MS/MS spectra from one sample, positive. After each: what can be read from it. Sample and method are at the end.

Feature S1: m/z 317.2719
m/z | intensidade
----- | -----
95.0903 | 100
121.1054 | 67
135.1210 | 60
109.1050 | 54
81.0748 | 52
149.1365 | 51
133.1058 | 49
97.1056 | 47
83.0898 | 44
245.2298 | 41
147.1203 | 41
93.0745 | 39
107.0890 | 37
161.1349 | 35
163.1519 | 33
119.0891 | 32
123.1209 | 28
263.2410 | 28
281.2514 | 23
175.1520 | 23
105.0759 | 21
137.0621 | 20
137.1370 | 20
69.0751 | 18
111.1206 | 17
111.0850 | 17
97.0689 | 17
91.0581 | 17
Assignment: C18H37O4+; most likely C18H36O4 as [M+H]+. No structure assigned. Much of the strong signal is not assigned to this ion. It comes off at 336 s.

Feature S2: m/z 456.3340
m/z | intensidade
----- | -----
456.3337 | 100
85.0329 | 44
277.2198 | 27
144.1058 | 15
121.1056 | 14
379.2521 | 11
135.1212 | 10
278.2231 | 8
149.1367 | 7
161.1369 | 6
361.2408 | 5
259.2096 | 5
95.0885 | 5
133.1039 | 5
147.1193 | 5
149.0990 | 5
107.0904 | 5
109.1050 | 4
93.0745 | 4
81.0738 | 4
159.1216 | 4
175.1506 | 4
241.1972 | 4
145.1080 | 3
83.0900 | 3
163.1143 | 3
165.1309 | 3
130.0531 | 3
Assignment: Best ion formula, uncertain: C25H46NO6+. It comes off at 337 s.

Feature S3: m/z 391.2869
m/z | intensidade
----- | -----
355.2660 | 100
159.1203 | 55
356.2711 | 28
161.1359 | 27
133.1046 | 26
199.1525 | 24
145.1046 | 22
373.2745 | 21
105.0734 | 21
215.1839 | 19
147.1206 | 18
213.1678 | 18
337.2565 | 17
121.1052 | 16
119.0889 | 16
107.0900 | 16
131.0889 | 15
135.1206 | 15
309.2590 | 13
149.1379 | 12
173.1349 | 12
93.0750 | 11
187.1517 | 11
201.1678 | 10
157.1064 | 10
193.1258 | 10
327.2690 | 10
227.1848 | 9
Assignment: Composition C24H39O4+; not identified further. A better scan would help confirm this. Much of the strong signal is not assigned to this ion. It comes off at 340 s.

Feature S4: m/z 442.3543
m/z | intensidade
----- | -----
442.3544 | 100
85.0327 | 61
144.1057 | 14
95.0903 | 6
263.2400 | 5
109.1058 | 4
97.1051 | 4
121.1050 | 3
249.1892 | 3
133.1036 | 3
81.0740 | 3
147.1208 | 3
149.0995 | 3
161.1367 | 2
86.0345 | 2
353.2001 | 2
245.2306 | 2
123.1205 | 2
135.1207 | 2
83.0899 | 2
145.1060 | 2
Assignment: Best ion formula, uncertain: C25H48NO5+. It comes off at 343 s.

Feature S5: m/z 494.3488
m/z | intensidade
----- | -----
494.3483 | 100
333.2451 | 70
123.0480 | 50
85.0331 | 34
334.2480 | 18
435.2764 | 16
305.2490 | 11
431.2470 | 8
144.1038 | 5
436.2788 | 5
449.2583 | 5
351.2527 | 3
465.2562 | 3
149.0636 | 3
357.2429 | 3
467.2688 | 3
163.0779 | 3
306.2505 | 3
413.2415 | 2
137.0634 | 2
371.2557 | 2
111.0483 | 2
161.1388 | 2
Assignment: Best ion formula, uncertain: C28H48NO6+. A better scan would help confirm this. It comes off at 344 s.

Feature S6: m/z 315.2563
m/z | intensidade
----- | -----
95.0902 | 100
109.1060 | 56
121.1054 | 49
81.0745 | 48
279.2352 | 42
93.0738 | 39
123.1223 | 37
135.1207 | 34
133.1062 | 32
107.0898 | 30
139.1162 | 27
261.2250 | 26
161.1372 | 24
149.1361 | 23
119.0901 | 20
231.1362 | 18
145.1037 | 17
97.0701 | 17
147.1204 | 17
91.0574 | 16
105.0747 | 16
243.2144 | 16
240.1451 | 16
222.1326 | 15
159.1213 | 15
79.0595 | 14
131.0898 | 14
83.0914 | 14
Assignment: C18H35O4+; most likely C18H34O4 as [M+H]+. No structure assigned. Much of the strong signal is not assigned to this ion. It comes off at 345 s.

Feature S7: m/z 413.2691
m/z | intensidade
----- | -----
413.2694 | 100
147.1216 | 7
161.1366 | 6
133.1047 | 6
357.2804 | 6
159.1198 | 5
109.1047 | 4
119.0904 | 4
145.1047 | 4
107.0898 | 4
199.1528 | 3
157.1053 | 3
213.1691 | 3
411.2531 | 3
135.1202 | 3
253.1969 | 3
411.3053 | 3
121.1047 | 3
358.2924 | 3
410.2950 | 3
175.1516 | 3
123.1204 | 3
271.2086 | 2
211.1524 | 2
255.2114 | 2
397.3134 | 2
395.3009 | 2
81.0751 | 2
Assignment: Best ion formula, uncertain: C24H38NaO4+. It comes off at 349 s.

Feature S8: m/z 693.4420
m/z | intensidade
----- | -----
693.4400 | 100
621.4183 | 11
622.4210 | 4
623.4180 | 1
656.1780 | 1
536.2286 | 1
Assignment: C33H66NaO13+; most likely C33H66O13 as [M+Na]+. No structure assigned. This ion alone may not settle the call. It comes off at 360 s.
Peak assignments: 693.4400 = precursor; 621.4183 = C30H62NaO11+

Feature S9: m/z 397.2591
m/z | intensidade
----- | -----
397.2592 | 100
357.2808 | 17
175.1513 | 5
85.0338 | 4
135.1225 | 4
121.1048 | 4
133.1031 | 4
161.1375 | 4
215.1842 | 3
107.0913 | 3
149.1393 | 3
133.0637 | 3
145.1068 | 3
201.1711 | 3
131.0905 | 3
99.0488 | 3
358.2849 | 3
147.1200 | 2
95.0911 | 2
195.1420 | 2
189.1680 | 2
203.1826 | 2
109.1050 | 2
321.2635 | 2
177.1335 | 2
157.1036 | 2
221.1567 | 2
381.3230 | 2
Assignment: No annotation. It comes off at 370 s.

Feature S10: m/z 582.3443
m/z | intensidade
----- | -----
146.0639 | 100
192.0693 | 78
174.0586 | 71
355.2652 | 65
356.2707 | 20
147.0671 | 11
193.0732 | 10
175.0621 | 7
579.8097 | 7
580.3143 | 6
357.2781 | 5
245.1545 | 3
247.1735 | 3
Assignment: Composition C34H48NO7+; not identified further. A better scan would help confirm this. Much of the strong signal is not assigned to this ion. It comes off at 377 s.

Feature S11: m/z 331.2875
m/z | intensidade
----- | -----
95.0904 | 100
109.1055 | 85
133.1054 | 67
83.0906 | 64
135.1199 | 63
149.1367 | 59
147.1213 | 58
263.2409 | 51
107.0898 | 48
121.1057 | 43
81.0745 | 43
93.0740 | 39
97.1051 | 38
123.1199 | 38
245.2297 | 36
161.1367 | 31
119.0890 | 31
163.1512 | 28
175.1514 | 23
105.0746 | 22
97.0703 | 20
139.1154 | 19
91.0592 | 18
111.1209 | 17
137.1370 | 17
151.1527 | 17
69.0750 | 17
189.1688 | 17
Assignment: Best ion formula, uncertain: C19H39O4+. A better scan would help confirm this. Much of the strong signal is not assigned to this ion. It comes off at 383 s.

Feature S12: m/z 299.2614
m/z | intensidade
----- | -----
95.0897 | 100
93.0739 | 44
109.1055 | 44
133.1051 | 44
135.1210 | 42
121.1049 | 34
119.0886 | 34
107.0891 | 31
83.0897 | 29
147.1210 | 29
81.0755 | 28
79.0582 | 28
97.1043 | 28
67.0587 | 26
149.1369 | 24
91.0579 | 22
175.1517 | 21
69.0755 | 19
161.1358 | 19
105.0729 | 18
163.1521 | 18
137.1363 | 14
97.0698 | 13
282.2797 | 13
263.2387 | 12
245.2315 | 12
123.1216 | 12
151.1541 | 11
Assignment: Composition C18H35O3+; not identified further. A better scan would help confirm this. Much of the strong signal is not assigned to this ion. It comes off at 404 s.

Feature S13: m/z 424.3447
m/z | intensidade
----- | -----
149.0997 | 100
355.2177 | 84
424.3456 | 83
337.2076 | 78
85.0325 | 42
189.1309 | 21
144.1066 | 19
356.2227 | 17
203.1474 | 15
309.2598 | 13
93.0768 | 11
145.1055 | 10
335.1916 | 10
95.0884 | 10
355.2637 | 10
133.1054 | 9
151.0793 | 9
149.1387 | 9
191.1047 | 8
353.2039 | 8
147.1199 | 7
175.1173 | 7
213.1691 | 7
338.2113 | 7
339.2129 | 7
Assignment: Best ion formula, uncertain: C25H46NO4+. A better scan would help confirm this. Much of the strong signal is not assigned to this ion. It comes off at 405 s.

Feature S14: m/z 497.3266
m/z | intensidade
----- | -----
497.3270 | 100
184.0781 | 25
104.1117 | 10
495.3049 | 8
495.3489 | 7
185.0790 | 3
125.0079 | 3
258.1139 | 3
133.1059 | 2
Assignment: Best ion formula, uncertain: C29H46NaO5+. A better scan would help confirm this. It comes off at 416 s.

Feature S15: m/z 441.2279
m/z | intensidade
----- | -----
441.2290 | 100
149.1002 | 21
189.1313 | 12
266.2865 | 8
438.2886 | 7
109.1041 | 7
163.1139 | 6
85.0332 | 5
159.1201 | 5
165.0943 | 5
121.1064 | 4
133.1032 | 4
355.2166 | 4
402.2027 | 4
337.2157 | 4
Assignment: Best ion formula, uncertain: C24H34NaO6+. A better scan would help confirm this. It comes off at 417 s.

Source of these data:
Sample origin: Mus musculus
Mass spectrometer: impact
Extract: 50% methanol
Treatment: Trypanosoma cruzi infection (CL+Luc)
Latitude and longitude as deposited: 32.84 N, 117.26 W
Infection phase: post
Material: feces
Method: LC-MS C18 positive ESI, maXis Impact
Health: Chagas disease (infected)
Time: day 21 post-infection
